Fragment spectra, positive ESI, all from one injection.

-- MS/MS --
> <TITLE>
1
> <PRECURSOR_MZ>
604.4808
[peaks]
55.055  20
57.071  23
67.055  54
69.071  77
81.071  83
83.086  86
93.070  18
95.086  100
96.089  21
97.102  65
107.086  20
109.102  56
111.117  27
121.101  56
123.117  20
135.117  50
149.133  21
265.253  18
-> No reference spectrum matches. Formula: undetermined. Small ions: 111.117 C8H15+, 109.102 C8H13+, 107.086 C8H11+, 97.102 C7H13+, 95.086 C7H11+, 93.070 C7H9+, 83.086 C6H11+, 81.071 C6H9+, 69.071 C5H9+, 67.055 C5H7+, 57.071 C4H9+, 55.055 C4H7+. The spectrum may be mixed. Observed at 1295 s. Collision energy 27.5.

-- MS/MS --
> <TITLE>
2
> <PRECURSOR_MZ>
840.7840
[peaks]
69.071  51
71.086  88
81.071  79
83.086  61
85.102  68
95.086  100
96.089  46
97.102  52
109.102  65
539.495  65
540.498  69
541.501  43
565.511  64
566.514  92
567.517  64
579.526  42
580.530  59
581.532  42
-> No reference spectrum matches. Formula: undetermined. Small ions: 109.102 C8H13+, 97.102 C7H13+, 95.086 C7H11+, 85.102 C6H13+, 83.086 C6H11+, 81.071 C6H9+, 71.086 C5H11+, 69.071 C5H9+. Observed at 1278 s. Collision energy 27.5.

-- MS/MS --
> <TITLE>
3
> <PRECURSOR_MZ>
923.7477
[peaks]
67.055  25 "C5H7+"
69.071  19 "C5H9+"
71.086  62 "C5H11+"
81.071  48 "C6H9+"
83.086  32 "C6H11+"
85.102  41 "C6H13+"
95.086  39 "C7H11+"
96.965  100
97.102  22 "C7H13+"
104.108  26
107.086  20 "C8H11+"
109.102  31 "C8H13+"
121.102  21
133.102  18 "C10H13+"
135.117  25
228.215  21
641.510  18
855.738  50
-> Ion formula C57H104KO6+; adduct and structure open. Class: Glycerolipids. Another ion of the same compound would help confirm this. Observed at 1279 s. Collision energy 27.5.

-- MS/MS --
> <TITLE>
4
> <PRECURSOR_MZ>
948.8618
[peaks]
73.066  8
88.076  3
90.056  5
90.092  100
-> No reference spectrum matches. Formula: undetermined. Small ions: 90.092 C4H12NO+, 73.066 C4H9O+. Observed at 1294 s. Collision energy 27.5.

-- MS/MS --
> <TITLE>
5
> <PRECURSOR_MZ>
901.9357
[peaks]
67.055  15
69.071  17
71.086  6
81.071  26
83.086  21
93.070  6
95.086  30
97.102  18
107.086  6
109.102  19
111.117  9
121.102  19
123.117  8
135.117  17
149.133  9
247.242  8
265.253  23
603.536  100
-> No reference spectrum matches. Formula: undetermined. Small ions: 149.133 C11H17+, 111.117 C8H15+, 109.102 C8H13+, 107.086 C8H11+, 97.102 C7H13+, 95.086 C7H11+, 93.070 C7H9+, 83.086 C6H11+, 81.071 C6H9+, 71.086 C5H11+, 69.071 C5H9+, 67.055 C5H7+. The spectrum may be mixed. Observed at 1283 s. Collision energy 27.5.

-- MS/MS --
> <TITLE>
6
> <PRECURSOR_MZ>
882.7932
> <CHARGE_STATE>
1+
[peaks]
67.055  30 "C5H7+"
69.071  27 "C5H9+"
81.071  45 "C6H9+"
83.086  32 "C6H11+"
91.055  26 "C7H7+"
93.071  19 "C7H9+"
95.086  52 "C7H11+"
97.102  22 "C7H13+"
105.070  20 "C8H9+"
109.102  29 "C8H13+"
119.086  27 "C9H11+"
121.102  29
133.101  19 "C10H13+"
135.117  23
203.180  26 "C15H23+"
240.269  18 "C16H34N+"
339.290  100 "C21H39O3+"
625.520  56
-> Tentative composition C57H104NO5+. Observed at 1283 s. Collision energy 27.5.

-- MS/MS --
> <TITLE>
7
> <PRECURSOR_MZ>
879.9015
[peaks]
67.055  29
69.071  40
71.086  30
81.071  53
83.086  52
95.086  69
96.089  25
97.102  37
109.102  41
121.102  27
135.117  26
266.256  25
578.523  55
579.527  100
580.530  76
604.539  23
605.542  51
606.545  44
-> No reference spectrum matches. Formula: undetermined. Small ions: 109.102 C8H13+, 97.102 C7H13+, 95.086 C7H11+, 83.086 C6H11+, 81.071 C6H9+, 71.086 C5H11+, 69.071 C5H9+, 67.055 C5H7+. The spectrum may be mixed. Observed at 1294 s. Collision energy 27.5.

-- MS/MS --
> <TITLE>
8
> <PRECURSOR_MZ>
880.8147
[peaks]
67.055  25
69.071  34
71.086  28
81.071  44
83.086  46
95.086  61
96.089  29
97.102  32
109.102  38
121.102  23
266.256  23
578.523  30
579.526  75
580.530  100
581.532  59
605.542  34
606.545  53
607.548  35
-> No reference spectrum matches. Formula: undetermined. Small ions: 109.102 C8H13+, 97.102 C7H13+, 95.086 C7H11+, 83.086 C6H11+, 81.071 C6H9+, 71.086 C5H11+, 69.071 C5H9+, 67.055 C5H7+. Observed at 1293 s. Collision energy 27.5.

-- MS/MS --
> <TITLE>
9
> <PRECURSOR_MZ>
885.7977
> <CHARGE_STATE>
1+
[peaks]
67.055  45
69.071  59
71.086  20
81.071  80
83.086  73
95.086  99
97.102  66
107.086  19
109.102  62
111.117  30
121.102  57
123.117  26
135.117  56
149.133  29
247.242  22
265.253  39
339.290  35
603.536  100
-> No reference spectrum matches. Formula: undetermined. Small ions: 149.133 C11H17+, 111.117 C8H15+, 109.102 C8H13+, 107.086 C8H11+, 97.102 C7H13+, 95.086 C7H11+, 83.086 C6H11+, 81.071 C6H9+, 71.086 C5H11+, 69.071 C5H9+, 67.055 C5H7+. Observed at 1280 s. Collision energy 27.5.

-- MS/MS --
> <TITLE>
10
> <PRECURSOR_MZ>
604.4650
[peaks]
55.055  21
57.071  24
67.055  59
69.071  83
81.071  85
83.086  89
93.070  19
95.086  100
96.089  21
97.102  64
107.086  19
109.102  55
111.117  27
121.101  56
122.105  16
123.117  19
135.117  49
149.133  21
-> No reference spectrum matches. Formula: undetermined. Small ions: 111.117 C8H15+, 109.102 C8H13+, 107.086 C8H11+, 97.102 C7H13+, 95.086 C7H11+, 93.070 C7H9+, 83.086 C6H11+, 81.071 C6H9+, 69.071 C5H9+, 67.055 C5H7+, 57.071 C4H9+, 55.055 C4H7+. The spectrum may be mixed. Observed at 1287 s. Collision energy 27.5.

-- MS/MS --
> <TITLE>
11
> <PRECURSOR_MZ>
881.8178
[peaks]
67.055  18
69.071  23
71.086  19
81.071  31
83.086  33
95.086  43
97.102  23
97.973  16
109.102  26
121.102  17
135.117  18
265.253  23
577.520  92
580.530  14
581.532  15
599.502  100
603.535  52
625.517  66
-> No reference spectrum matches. Formula: undetermined. Small ions: 109.102 C8H13+, 97.102 C7H13+, 95.086 C7H11+, 83.086 C6H11+, 81.071 C6H9+, 71.086 C5H11+, 69.071 C5H9+, 67.055 C5H7+. The spectrum may be mixed. Observed at 1293 s. Collision energy 27.5.

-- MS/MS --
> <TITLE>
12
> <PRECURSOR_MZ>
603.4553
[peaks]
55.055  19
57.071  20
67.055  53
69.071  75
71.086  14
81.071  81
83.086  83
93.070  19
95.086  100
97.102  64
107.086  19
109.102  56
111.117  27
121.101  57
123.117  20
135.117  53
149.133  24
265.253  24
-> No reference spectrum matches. Formula candidates: C44H59O+ (score 0.15, explains 89%). Small ions: 111.117 C8H15+, 109.102 C8H13+, 107.086 C8H11+, 97.102 C7H13+, 95.086 C7H11+, 93.070 C7H9+, 83.086 C6H11+, 81.071 C6H9+, 71.086 C5H11+, 69.071 C5H9+, 67.055 C5H7+, 57.071 C4H9+, 55.055 C4H7+. The spectrum may be mixed. Observed at 1294 s. Collision energy 27.5.

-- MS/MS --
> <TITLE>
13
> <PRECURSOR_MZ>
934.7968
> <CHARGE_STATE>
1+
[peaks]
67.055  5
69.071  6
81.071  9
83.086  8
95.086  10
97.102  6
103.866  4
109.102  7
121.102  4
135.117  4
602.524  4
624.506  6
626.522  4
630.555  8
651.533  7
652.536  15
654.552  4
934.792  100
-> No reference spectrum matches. Formula: undetermined. Small ions: 109.102 C8H13+, 97.102 C7H13+, 95.086 C7H11+, 83.086 C6H11+, 81.071 C6H9+, 69.071 C5H9+, 67.055 C5H7+. Observed at 1283 s. Collision energy 27.5.

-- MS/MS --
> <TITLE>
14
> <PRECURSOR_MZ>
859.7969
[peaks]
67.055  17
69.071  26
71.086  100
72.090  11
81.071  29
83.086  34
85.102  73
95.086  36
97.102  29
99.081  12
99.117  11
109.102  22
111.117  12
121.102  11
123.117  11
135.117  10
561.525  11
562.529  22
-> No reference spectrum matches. Formula: undetermined. Small ions: 111.117 C8H15+, 109.102 C8H13+, 99.117 C7H15+, 99.081 C6H11O+, 97.102 C7H13+, 95.086 C7H11+, 85.102 C6H13+, 83.086 C6H11+, 81.071 C6H9+, 71.086 C5H11+, 69.071 C5H9+, 67.055 C5H7+. Observed at 1275 s. Collision energy 27.5.

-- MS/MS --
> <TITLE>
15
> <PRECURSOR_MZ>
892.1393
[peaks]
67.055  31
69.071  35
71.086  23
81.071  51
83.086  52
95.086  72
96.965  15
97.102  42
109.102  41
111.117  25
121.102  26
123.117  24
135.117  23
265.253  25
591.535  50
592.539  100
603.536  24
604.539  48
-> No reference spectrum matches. Formula: undetermined. Small ions: 111.117 C8H15+, 109.102 C8H13+, 97.102 C7H13+, 95.086 C7H11+, 83.086 C6H11+, 81.071 C6H9+, 71.086 C5H11+, 69.071 C5H9+, 67.055 C5H7+. The spectrum may be mixed. Observed at 1294 s. Collision energy 27.5.

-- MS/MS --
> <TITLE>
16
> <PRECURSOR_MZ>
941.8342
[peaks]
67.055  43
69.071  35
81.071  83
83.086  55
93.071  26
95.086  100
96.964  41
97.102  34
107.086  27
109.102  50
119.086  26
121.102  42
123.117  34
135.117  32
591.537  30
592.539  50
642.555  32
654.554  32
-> Tentative composition C60H110NO6+. Observed at 1291 s. Collision energy 27.5.

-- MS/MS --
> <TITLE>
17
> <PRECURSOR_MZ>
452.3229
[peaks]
57.071  13 "C4H9+ (piece *CCCC)"
89.060  100 "C4H9O2+"
96.963  22
101.097  8 "C6H13O+ (piece *CCOCCCC)"
107.071  21 "C4H11O3+"
111.045  12 "C6H7O2+"
133.086  59 "C6H13O3+"
145.123  65 "C8H17O2+ (piece *CCOCCOCCCC)"
149.118  28 "C7H17O3+"
155.070  73 "C8H11O3+"
157.086  13 "C8H13O3+"
163.133  97 "C8H19O3+ (piece *OCCOCCOCCCC)"
173.081  18 "C8H13O4+"
177.112  13 "C8H17O4+"
217.107  23 "C10H17O5+"
239.150  17 "C10H23O6+"
255.159  19
317.196  25
-> Likely Bis[2-(2-butoxyethoxy)ethyl] hexandioate, CCCCOCCOCCOC(=O)CCCCC(=O)OCCOCCOCCCC (C22H42O8, [M+NH4]+). Observed at 1287 s. Collision energy 27.5.
Ranked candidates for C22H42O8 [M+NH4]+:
- Bis[2-(2-butoxyethoxy)ethyl] hexandioate, CCCCOCCOCCOC(=O)CCCCC(=O)OCCOCCOCCCC: 72%
- not listed: 28%

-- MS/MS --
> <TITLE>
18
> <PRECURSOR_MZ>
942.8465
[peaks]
67.055  36 "C5H7+"
71.086  27 "C5H11+"
81.071  84 "C6H9+"
83.086  35 "C6H11+"
85.102  21 "C6H13+"
93.070  27 "C7H9+"
95.086  100 "C7H11+"
96.962  27
96.966  47
97.102  25 "C7H13+"
109.102  35 "C8H13+"
119.086  21 "C9H11+"
121.102  34
123.117  24
135.117  25
592.539  22
593.541  24
601.520  30 "C39H69O4+"
-> Tentative composition C60H112NO6+. Observed at 1292 s. Collision energy 27.5.

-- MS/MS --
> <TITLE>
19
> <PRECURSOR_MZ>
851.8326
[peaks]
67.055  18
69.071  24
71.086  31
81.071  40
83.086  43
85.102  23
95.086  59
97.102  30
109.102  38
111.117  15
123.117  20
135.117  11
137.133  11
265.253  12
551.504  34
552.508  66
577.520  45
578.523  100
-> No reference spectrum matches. Formula: undetermined. Small ions: 137.133 C10H17+, 111.117 C8H15+, 109.102 C8H13+, 97.102 C7H13+, 95.086 C7H11+, 85.102 C6H13+, 83.086 C6H11+, 81.071 C6H9+, 71.086 C5H11+, 69.071 C5H9+, 67.055 C5H7+. The spectrum may be mixed. Observed at 1289 s. Collision energy 27.5.

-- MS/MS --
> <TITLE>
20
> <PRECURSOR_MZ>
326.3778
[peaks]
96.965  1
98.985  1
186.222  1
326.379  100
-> Tentative composition C22H48N+. Observed at 1289 s. Collision energy 27.5.

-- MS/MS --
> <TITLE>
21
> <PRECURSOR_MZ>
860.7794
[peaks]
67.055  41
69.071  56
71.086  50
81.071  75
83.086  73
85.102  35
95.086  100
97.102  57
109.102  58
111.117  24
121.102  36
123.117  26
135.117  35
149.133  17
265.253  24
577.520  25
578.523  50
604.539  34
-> Tentative composition C55H103O6+. Observed at 1296 s. Collision energy 27.5.

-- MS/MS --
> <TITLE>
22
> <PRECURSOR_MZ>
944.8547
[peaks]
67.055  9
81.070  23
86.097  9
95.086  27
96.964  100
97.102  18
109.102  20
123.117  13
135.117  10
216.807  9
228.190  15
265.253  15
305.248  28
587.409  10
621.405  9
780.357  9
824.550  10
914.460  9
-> Tentative composition C60H112NO6+. The selected precursor is its M+2 isotope peak. Observed at 1286 s. Collision energy 27.5.

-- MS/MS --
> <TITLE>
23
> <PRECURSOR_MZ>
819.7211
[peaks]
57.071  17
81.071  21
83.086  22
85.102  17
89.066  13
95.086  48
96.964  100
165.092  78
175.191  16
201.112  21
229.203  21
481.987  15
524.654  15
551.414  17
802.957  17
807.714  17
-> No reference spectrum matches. Formula: undetermined. Small ions: 95.086 C7H11+, 83.086 C6H11+, 81.071 C6H9+. Observed at 1295 s. Collision energy 27.5.

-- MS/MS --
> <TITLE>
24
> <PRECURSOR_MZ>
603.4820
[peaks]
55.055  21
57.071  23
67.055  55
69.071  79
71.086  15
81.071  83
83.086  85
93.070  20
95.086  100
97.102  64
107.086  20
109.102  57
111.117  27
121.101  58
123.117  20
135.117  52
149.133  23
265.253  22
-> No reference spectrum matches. Formula candidates: C34H67O8+ (score 0.24, explains 90%). Small ions: 111.117 C8H15+, 109.102 C8H13+, 107.086 C8H11+, 97.102 C7H13+, 95.086 C7H11+, 93.070 C7H9+, 83.086 C6H11+, 81.071 C6H9+, 71.086 C5H11+, 69.071 C5H9+, 67.055 C5H7+, 57.071 C4H9+, 55.055 C4H7+. The spectrum may be mixed. Observed at 1291 s. Collision energy 27.5.

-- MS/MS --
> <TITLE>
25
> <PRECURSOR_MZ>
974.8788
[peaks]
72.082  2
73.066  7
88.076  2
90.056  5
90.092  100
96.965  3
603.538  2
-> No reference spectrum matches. Formula: undetermined. Small ions: 90.092 C4H12NO+, 73.066 C4H9O+. Observed at 1284 s. Collision energy 27.5.

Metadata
Organism or sample type: Homo sapiens
Instrument: Thermo Q Exactive Orbitrap
Study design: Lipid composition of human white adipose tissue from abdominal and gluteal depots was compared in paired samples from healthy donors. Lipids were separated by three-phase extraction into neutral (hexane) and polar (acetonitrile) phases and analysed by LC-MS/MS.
Material: adipose tissue
Extract: hexane phase (neutral lipids)
Clinical group: healthy
Run details: sample source: Abdominal WAT; extraction phase: HEX
Project: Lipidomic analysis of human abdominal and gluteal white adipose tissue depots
